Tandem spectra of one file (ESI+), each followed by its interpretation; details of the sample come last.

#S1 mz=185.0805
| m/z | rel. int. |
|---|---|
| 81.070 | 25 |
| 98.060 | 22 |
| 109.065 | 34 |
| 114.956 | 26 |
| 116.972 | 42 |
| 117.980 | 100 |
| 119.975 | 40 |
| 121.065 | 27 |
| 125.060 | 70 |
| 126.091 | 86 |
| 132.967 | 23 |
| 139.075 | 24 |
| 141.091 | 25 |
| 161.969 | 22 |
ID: Ion C9H13O4+, likely [M+H]+ of C9H12O4; structure open. Much of the strong signal is not assigned to this ion. Retention 47 s.

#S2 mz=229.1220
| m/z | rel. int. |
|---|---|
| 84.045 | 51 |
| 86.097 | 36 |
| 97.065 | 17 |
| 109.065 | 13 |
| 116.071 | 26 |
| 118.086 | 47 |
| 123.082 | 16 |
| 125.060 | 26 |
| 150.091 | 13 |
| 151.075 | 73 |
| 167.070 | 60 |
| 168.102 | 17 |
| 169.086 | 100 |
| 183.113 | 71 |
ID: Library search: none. No confident formula. Mass differences fit C6H6 to 151.075. Low-mass fragments fit 125.060 C7H9O2+, 109.065 C7H9O+, 97.065 C6H9O+, 86.097 C5H12N+. Retention 47 s.

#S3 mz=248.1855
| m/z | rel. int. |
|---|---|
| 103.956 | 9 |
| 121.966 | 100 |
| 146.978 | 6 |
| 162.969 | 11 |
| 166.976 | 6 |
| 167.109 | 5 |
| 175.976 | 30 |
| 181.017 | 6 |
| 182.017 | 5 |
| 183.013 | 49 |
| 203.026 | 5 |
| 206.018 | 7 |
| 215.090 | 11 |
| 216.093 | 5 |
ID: Best ion formula, uncertain: C12H26NO4+. A better scan would help confirm this. Much of the strong signal is not assigned to this ion. Retention 48 s.

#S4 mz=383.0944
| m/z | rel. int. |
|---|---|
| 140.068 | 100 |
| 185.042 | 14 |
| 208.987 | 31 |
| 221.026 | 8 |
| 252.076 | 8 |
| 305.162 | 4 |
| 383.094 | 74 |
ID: Ion formula C15H20NaO10+; adduct and structure open. Much of the strong signal is not assigned to this ion. Retention 49 s.

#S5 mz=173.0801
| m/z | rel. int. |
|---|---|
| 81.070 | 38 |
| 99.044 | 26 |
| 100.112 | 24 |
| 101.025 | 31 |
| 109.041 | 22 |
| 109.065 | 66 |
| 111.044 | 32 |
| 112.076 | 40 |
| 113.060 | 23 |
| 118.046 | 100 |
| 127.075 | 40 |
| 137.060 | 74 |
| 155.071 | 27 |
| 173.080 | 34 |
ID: Best ion formula, uncertain: C8H13O4+. Estimated probability 0.78. Retention 50 s.
Peaks: 81.070 = C6H9+ (C2H4O4 lost); 99.044 = C5H7O2+ (C3H6O2 lost); 109.065 = C7H9O+ (CH2O2 + H2O lost); 111.044 = C6H7O2+ (C2H6O2 lost); 113.060 = C6H9O2+ (C2H4O2 lost); 127.075 = C7H11O2+ (CH2O2 lost); 137.060 = C8H9O2+ (2 H2O lost); 155.071 = C8H11O3+ (H2O lost); 173.080 = C8H13O4+ precursor

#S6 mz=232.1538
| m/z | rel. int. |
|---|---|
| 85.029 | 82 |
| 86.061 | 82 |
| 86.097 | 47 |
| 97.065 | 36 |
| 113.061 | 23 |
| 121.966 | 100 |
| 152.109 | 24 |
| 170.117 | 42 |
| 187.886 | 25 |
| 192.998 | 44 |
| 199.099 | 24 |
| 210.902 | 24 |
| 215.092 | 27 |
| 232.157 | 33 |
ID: Best ion formula, uncertain: C11H22NO4+. Retention 50 s.

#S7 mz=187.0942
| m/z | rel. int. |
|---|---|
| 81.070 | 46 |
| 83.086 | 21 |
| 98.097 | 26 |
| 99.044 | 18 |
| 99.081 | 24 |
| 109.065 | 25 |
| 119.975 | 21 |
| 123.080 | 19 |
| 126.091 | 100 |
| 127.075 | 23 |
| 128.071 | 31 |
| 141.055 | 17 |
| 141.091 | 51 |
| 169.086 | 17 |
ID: Ion C9H15O4+, likely [M+H]+ of C9H14O4; structure open. Estimated probability 0.74. Retention 53 s.
Peaks: 81.070 = C6H9+; 83.086 = C6H11+; 99.044 = C5H7O2+ (C4H8O2 lost); 99.081 = C6H11O+ (C3H4O3 lost); 109.065 = C7H9O+ (C2H6O3 lost); 127.075 = C7H11O2+ (C2H4O2 lost); 141.055 = C7H9O3+ (C2H6O lost); 141.091 = C8H13O2+ (CH2O2 lost); 169.086 = C9H13O3+ (H2O lost)

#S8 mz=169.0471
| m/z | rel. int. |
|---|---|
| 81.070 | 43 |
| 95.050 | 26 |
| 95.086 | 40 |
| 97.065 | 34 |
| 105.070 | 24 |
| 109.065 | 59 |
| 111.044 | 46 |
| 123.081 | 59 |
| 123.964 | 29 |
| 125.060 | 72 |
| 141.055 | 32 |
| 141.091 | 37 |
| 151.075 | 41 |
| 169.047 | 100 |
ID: Best ion formula, uncertain: C6H10NaO4+. A better scan would help confirm this. Much of the strong signal is not assigned to this ion. Retention 53 s.

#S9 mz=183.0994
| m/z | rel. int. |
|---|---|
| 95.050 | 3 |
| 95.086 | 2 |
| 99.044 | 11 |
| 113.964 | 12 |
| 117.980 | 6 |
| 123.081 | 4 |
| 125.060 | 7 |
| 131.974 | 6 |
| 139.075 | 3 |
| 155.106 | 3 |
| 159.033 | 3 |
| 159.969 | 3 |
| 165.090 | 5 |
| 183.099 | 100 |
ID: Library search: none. No confident formula. Mass differences fit H2O to 165.090. Low-mass fragments fit 125.060 C7H9O2+. Retention 54 s.

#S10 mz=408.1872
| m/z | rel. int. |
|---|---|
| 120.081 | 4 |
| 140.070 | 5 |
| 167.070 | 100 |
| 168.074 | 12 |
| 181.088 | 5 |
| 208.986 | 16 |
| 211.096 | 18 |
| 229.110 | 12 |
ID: Tentatively COc1cc(CC(O)CO)cc(OC)c1OC1OC(CO)C(O)C(O)C1O or a related isomer (C17H26O10, [M+NH4]+). Estimated probability 0.52. Retention 55 s.
Peaks: 167.070 = C9H11O3+; 211.096 = C11H15O4+; 229.110 = C14H15NO2+•
Possible structures for C17H26O10 [M+NH4]+ (probability): 0.52 COc1cc(CC(O)CO)cc(OC)c1OC1OC(CO)C(O)C(O)C1O; 0.10 Todatriol glucoside, COc1cc(CC(O)COC2OC(CO)C(O)C(O)C2O)cc(O)c1OC; 0.06 COc1cc(CC(O)COC2OC(CO)C(O)C(O)C2O)cc(OC)c1O; 0.32 other

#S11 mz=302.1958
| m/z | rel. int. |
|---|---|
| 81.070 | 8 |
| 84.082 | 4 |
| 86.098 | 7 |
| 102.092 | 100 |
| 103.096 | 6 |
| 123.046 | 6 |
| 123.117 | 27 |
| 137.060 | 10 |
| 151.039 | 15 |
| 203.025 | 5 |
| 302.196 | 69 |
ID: [M+H]+ of C15H27NO5; best candidate, uncertain: CC1(C)CC(OC(=O)CCC(=O)O)CC(C)(C)N1CCO. Estimated probability 0.70. Retention 55 s.
Peaks: 81.070 = C6H9+; 102.092 = C5H12NO+; 123.117 = C9H15+; 137.060 = C8H9O2+; 151.039 = C8H7O3+; 302.196 = C15H28NO5+ precursor
Possible structures for C15H27NO5 [M+H]+ (probability): 0.70 CC1(C)CC(OC(=O)CCC(=O)O)CC(C)(C)N1CCO; 0.30 other

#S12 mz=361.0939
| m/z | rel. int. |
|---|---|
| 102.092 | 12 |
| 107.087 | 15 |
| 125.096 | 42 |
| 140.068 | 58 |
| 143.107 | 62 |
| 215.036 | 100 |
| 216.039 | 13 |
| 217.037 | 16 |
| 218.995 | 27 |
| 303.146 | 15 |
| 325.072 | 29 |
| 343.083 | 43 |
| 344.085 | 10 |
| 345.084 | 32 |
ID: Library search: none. No confident formula. Mass differences fit C6H10O4 to 215.036. Low-mass fragments fit 102.092 C5H12NO+. Retention 55 s.

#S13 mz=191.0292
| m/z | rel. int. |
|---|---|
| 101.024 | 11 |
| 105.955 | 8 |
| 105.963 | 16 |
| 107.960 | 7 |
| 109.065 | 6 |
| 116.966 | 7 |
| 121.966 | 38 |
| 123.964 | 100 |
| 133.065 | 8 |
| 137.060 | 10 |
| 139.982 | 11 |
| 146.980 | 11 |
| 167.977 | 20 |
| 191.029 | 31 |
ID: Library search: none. No confident formula. Retention 55 s.

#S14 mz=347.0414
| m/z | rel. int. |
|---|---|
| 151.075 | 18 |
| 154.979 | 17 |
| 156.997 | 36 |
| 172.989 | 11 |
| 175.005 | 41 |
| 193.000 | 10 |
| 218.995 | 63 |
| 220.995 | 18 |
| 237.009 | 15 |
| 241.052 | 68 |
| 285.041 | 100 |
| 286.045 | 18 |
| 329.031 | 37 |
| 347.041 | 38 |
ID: Reads as metal adduct ion. Estimated probability 0.59. Retention 56 s.

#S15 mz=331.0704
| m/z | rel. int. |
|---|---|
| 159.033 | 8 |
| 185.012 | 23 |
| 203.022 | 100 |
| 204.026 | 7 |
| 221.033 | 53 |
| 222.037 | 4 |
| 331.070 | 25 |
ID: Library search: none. Candidate ion formulas, none certain: C11H15N4O6S+ 0.37. Retention 56 s.

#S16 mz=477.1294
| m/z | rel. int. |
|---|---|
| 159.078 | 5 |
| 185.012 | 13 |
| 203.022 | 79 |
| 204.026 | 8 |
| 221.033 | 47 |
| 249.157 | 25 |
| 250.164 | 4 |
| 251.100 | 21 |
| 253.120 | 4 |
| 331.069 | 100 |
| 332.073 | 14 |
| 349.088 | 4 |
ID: Reads as metal adduct ion. A better scan would help confirm this. Estimated probability 0.57. Retention 56 s.

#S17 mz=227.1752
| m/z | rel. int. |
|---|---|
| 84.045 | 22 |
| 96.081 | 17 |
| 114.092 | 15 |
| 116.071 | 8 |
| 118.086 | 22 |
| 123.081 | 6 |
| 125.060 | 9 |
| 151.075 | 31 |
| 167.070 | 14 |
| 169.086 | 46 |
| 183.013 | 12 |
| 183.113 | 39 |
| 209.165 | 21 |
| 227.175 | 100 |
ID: Ion formula C12H23N2O2+; adduct and structure open. A better scan would help confirm this. Estimated probability 0.91. Retention 57 s.
Peaks: 84.045 = C4H6NO+; 96.081 = C6H10N+; 114.092 = C6H12NO+; 116.071 = C5H10NO2+; 118.086 = C5H12NO2+; 125.060 = C7H9O2+; 183.113 = C9H15N2O2+ (C3H8 lost); 209.165 = C12H21N2O+ (H2O lost); 227.175 = C12H23N2O2+ precursor

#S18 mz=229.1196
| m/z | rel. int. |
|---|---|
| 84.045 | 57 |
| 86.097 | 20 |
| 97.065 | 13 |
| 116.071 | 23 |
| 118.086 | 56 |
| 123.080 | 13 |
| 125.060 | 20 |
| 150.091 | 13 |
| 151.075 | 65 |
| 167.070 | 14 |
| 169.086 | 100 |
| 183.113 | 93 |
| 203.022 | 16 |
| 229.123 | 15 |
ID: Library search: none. No confident formula. Low-mass fragments fit 125.060 C7H9O2+, 118.086 C5H12NO2+, 116.071 C5H10NO2+, 97.065 C6H9O+, 86.097 C5H12N+, 84.045 C4H6NO+. Retention 58 s.

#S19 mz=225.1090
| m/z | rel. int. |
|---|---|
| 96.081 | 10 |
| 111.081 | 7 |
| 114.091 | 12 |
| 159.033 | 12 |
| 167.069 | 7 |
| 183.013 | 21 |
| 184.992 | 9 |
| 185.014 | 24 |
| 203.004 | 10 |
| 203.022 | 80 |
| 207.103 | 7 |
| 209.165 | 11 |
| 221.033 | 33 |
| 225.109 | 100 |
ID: Ion C10H18NaO4+, likely [M+Na]+ of C10H18O4; structure open. Much of the strong signal is not assigned to this ion. Retention 58 s.

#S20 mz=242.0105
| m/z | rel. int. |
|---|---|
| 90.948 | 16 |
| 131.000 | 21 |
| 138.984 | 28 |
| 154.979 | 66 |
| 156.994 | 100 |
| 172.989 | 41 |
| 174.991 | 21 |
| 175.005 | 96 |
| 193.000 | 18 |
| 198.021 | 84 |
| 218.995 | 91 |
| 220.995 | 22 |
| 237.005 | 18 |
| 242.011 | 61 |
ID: Likely iron adduct ion: FeC8H12NO4+. Estimated probability 0.91. Retention 58 s.

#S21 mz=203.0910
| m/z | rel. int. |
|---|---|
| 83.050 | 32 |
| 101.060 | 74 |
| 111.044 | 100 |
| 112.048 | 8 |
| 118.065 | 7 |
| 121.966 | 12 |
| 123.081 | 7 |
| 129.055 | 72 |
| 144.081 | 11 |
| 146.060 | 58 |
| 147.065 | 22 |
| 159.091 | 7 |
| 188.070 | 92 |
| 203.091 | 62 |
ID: Best ion formula, uncertain: C9H15O5+. Estimated probability 0.62. Retention 59 s.
Peaks: 83.050 = C5H7O+; 101.060 = C5H9O2+; 111.044 = C6H7O2+ (C3H8O3 lost); 129.055 = C6H9O3+ (C3H6O2 lost); 203.091 = C9H15O5+ precursor

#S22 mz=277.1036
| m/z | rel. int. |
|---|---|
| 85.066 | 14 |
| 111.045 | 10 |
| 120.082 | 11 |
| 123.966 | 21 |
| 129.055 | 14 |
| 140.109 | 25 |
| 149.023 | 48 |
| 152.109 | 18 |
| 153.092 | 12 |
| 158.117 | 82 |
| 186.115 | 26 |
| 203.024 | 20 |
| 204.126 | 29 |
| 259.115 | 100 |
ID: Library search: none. No confident formula. Low-mass fragments fit 153.092 C9H13O2+, 129.055 C6H9O3+. Retention 59 s.

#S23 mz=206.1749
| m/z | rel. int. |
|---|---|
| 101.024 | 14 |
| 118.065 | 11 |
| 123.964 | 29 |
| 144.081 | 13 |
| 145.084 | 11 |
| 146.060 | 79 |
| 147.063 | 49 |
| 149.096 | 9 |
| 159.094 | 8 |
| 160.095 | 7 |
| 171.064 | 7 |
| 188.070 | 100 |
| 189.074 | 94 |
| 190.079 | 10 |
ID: Best ion formula, uncertain: C10H24NO3+. A better scan would help confirm this. Much of the strong signal is not assigned to this ion. Retention 59 s.

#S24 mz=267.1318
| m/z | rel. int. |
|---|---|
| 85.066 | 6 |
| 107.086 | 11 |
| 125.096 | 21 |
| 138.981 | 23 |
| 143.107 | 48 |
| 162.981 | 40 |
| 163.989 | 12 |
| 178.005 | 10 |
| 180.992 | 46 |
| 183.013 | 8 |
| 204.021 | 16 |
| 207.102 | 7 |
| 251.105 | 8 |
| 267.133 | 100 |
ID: Best ion formula, uncertain: C11H20N2NaO4+. This ion alone may not settle the call. Retention 60 s.

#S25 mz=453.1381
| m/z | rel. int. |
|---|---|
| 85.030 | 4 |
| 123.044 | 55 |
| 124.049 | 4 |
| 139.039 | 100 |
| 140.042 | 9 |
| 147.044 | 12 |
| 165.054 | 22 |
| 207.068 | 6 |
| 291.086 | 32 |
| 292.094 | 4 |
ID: Tentatively Catechin 7-O-glucopyranoside, OCC1OC(Oc2cc(O)c3c(c2)OC(c2ccc(O)c(O)c2)C(O)C3)C(O)C(O)C1O or a related isomer (C21H24O11, [M+H]+). Estimated probability 0.50. Retention 60 s.
Peaks: 123.044 = C7H7O2+; 139.039 = C7H7O3+; 147.044 = C9H7O2+; 165.054 = C9H9O3+; 291.086 = C15H15O6+
Possible structures for C21H24O11 [M+H]+ (probability): 0.50 Catechin 7-O-glucopyranoside, OCC1OC(Oc2cc(O)c3c(c2)OC(c2ccc(O)c(O)c2)C(O)C3)C(O)C(O)C1O; 0.17 Catechin-5-O-glucoside, OCC1OC(Oc2cc(O)cc3c2CC(O)C(c2ccc(O)c(O)c2)O3)C(O)C(O)C1O; 0.07 Catechin 4'-O-glucopyranoside, OCC1OC(Oc2ccc(C3Oc4cc(O)cc(O)c4CC3O)cc2O)C(O)C(O)C1O; 0.05 Catechin 3'-glucoside, OCC1OC(Oc2cc(C3Oc4cc(O)cc(O)c4CC3O)ccc2O)C(O)C(O)C1O; 0.21 other

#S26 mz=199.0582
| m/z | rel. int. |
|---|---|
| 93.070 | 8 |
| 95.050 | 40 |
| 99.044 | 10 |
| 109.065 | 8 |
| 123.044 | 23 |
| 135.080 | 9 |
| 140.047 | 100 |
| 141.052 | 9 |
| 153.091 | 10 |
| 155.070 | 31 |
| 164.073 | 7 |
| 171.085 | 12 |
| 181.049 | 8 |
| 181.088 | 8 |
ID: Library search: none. No confident formula. Mass differences fit CO2 to 155.070. Low-mass fragments fit 123.044 C7H7O2+, 99.044 C5H7O2+. Retention 60 s.

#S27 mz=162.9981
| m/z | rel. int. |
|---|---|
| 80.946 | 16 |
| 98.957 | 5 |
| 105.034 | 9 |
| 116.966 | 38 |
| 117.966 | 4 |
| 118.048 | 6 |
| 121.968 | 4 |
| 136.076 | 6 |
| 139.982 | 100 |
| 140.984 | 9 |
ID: Reads as inorganic or metal-containing ion. Estimated probability 0.80. Retention 62 s.

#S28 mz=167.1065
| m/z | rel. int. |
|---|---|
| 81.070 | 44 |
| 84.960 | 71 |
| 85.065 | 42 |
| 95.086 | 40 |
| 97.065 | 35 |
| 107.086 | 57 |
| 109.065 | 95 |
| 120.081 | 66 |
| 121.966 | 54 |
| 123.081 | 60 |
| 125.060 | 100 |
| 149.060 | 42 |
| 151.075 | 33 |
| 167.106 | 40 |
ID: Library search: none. No confident formula. Mass differences fit C3H6 to 125.060, C2H4O2 to 107.086. Low-mass fragments fit 125.060 C7H9O2+, 120.081 C8H10N+, 109.065 C7H9O+, 107.086 C8H11+, 97.065 C6H9O+, 95.086 C7H11+, 85.065 C5H9O+, 81.070 C6H9+. Retention 62 s.

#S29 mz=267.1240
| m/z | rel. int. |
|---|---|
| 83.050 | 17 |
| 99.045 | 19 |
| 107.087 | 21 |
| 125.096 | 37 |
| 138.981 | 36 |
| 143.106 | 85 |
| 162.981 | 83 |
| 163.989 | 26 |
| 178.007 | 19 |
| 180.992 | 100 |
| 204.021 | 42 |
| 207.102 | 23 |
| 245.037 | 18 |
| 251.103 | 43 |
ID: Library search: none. No confident formula. Retention 62 s.

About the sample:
Listed for the study as a whole: Homo sapiens, environmental samples
MS platform: Orbitrap (Q-Exactive)
Study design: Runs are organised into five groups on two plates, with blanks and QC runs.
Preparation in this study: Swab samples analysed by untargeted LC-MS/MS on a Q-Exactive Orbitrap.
Material: swab
